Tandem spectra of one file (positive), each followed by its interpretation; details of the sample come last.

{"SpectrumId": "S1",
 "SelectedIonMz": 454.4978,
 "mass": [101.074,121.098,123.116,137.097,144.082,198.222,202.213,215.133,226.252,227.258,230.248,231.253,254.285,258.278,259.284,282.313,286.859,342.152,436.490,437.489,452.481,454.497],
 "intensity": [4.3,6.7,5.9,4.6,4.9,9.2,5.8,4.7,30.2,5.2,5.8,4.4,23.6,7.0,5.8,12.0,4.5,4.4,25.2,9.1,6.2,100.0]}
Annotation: Best ion formula, uncertain: C30H64NO+. Observed at 12.6 min.

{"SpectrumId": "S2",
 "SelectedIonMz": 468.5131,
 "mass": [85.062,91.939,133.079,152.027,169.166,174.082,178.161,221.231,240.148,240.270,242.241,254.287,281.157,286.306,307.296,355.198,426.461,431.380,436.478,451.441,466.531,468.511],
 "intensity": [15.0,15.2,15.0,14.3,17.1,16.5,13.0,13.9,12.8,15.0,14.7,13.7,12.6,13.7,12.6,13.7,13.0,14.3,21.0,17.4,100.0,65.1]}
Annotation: Best ion formula, uncertain: C31H66NO+. This scan alone may not settle the call. Much of the strong signal is not assigned to this ion. Observed at 12.7 min.

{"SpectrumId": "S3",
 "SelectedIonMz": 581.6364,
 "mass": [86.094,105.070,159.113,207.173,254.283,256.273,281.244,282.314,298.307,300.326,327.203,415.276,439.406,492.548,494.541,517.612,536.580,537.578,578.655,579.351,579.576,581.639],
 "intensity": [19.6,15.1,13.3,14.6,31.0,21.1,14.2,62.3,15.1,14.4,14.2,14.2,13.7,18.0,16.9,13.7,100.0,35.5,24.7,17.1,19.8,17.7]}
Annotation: Neutral losses: C2H7N to 536.580. Low-mass fragments fit 105.070 C8H9+. Formula: undetermined. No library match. Observed at 12.2 min.

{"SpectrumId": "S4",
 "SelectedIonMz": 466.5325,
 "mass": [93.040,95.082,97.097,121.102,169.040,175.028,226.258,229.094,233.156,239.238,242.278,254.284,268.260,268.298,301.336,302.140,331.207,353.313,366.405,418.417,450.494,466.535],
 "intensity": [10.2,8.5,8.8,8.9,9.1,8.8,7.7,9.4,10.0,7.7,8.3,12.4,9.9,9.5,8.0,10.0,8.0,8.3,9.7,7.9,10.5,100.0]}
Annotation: Best ion formula, uncertain: C32H68N+. This scan alone may not settle the call. Observed at 12.4 min.

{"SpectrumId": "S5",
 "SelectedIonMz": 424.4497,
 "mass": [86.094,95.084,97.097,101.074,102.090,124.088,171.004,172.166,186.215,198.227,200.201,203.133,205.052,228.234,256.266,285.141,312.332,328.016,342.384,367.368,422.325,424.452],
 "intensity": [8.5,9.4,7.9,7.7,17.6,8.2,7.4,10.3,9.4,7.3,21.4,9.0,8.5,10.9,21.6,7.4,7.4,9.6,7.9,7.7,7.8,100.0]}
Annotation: Best ion formula, uncertain: C28H58NO+. This scan alone may not settle the call. Observed at 12.8 min.

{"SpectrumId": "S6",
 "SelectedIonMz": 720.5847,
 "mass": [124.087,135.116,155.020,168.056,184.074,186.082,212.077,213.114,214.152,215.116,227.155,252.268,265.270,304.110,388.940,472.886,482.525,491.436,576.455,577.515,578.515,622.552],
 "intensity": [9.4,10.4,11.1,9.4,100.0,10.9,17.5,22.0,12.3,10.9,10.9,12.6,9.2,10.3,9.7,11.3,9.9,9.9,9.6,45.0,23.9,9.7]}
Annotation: A weak lead: PC O-32:0, C40H82NO7P, [M+H]+. This scan alone may not settle the call. (p = 0.59). Observed at 13.3 min.
Peak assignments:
622.552 C35H77NO5P+ loss of C5H6O2
577.515 C37H69O4+
252.268 C17H34N+
135.116 C10H15+

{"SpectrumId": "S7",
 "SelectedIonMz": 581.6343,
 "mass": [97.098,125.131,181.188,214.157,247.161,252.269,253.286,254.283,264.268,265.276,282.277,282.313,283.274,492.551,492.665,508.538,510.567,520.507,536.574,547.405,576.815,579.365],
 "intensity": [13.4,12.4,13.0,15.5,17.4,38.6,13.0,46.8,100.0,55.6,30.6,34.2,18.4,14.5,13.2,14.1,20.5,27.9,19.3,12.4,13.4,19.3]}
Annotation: Neutral losses: C2H7N to 536.574. Low-mass fragments fit 125.131 C9H17+. Ranked ion formulas (unconfirmed): C38H81N2O+ (49% of fragment height). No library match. Observed at 13.1 min.

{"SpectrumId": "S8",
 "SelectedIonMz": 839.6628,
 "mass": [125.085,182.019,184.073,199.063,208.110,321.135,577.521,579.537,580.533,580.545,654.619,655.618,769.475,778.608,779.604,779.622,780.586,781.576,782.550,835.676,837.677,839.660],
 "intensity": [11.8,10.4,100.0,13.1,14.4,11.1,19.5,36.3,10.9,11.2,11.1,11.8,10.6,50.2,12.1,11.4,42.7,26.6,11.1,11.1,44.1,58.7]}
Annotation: A weak lead: PC O-40:5, C48H88NO7P, [M+NH4]+. (p = 0.58). Observed at 13.2 min.
Peak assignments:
839.660 C48H92N2O7P+ precursor
780.586 C45H83NO7P+ loss of C3H9N
779.622 C46H86NO6P+•
779.604 C45H84N2O6P+ loss of C3H8O
778.608 C46H85NO6P+ loss of C2H7NO
654.619 C44H80NO2+
580.545 C40H70NO+
208.110 C8H19NO3P+

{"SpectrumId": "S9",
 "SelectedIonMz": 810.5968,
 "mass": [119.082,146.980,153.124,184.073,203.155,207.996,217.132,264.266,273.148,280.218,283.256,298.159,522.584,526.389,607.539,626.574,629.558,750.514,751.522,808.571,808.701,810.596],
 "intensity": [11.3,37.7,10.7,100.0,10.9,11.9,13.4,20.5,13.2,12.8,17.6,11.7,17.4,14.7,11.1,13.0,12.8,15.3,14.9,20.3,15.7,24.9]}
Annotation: A weak lead: PC 38:4, C46H84NO8P, [M+H]+. (p = 0.57). Observed at 13.0 min.
Peak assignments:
810.596 C46H85NO8P+ precursor
751.522 C43H76O8P+ loss of C3H9N
750.514 C43H75O8P+•
607.539 C35H76O5P+
526.389 C26H57NO7P+
298.159 C22H20N+
273.148 C17H21O3+

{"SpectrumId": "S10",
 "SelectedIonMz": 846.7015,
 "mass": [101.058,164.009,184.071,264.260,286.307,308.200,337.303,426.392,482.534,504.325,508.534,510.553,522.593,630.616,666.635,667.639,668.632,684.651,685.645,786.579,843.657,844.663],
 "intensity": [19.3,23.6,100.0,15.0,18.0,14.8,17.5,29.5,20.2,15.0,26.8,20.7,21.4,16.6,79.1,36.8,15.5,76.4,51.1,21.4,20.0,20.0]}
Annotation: Neutral losses: C6H10O5 to 684.651, C6H12O6 to 666.635, C12H20O10 to 522.593. Formula: undetermined. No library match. Observed at 12.8 min.

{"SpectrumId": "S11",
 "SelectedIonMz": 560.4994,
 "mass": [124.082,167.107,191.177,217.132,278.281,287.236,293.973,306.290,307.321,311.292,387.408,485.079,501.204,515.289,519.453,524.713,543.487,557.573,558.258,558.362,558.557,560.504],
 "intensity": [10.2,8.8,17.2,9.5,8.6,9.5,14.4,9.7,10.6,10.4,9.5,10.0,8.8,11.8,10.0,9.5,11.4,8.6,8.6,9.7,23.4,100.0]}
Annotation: Best ion formula, uncertain: C34H67NNaO3+. Another ion of the same compound would help confirm this. Observed at 12.9 min.

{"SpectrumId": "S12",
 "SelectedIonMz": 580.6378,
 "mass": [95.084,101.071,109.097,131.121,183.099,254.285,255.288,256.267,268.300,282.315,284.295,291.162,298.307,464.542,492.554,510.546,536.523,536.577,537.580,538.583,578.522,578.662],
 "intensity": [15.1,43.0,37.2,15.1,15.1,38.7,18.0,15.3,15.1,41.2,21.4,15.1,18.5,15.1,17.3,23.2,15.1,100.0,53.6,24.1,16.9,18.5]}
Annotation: Best ion formula, uncertain: C39H82NO+. Observed at 12.3 min.

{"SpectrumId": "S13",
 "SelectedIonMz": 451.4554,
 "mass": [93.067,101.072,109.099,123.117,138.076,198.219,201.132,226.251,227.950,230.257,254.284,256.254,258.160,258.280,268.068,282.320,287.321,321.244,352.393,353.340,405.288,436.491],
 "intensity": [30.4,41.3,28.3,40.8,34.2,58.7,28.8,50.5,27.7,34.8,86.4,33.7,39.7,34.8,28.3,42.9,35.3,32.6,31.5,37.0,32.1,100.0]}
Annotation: Low-mass fragments fit 123.117 C9H15+. Formula: undetermined. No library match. Observed at 12.5 min.

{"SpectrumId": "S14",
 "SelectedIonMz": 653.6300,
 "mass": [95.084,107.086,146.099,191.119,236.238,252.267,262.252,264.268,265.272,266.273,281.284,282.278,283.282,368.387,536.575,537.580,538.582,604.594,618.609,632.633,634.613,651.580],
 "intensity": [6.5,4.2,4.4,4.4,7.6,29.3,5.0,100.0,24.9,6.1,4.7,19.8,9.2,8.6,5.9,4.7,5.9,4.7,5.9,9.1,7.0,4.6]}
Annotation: A weak lead: Cer 41:1;O3, C41H81NO4, [M+H]+. What was isolated is the M+1 isotope of that ion. (p = 0.51). Observed at 12.6 min.

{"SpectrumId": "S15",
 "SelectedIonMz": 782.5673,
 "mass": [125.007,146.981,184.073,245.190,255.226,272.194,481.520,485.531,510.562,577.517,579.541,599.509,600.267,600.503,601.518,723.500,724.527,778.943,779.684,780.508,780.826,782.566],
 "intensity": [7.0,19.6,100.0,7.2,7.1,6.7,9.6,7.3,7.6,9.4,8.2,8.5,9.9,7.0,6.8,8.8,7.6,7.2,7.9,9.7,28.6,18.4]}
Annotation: Probably PC 36:4, C44H80NO8P, as [M+H]+. (p = 0.74). Observed at 12.5 min.
Peak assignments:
782.566 C44H81NO8P+ precursor
724.527 C41H75NO7P+ loss of C3H6O
601.518 C39H69O4+
577.517 C37H69O4+
510.562 C34H72NO+
245.190 C17H25O+

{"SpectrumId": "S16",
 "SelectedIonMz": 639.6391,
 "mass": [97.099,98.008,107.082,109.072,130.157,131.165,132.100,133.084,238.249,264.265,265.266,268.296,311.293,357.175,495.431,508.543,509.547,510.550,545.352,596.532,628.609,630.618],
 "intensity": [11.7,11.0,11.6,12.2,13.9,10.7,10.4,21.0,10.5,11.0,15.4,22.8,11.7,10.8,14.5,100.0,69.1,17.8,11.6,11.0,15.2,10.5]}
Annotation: A weak lead: Cer 40:1;O2, C40H79NO3, [M+NH4]+. Much of the strong signal is not assigned to this ion. Observed at 12.9 min.

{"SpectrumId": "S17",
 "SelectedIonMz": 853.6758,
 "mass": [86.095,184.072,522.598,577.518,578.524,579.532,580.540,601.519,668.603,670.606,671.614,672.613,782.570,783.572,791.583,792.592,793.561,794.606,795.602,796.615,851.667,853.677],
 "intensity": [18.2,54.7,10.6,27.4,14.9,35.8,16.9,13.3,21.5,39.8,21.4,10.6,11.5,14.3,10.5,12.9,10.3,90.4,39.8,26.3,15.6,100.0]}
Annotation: A weak lead: SM 42:1;O3, C47H95N2O7P, [M+Na]+. (p = 0.55). Observed at 13.2 min.
Peak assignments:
853.677 C47H95N2NaO7P+ precursor
796.615 C44H88NNaO7P+ loss of C3H7N
795.602 C43H85N2NaO7P+ loss of C4H10
794.606 C44H86NNaO7P+ loss of C3H9N
668.603 C39H84NNaO3P+
578.524 C33H73NO4P+
522.598 C36H76N+
86.095 C5H12N+

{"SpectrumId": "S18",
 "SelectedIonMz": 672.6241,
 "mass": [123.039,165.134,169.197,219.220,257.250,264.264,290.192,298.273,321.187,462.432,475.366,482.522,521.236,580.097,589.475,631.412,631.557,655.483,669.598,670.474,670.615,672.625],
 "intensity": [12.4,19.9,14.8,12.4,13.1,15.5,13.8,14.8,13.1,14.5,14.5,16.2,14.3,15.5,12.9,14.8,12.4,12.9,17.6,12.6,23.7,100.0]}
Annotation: Best ion formula, uncertain: C42H83NNaO3+. Another ion of the same compound would help confirm this. Observed at 12.4 min.

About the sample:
Study organism: Pseudomonas aeruginosa group
Acquired on: maXis
Material: sputum culture in artificial CF medium
Setting: pH 8
Study: WinCF pH Experiments
Keywords: cystic fibrosis
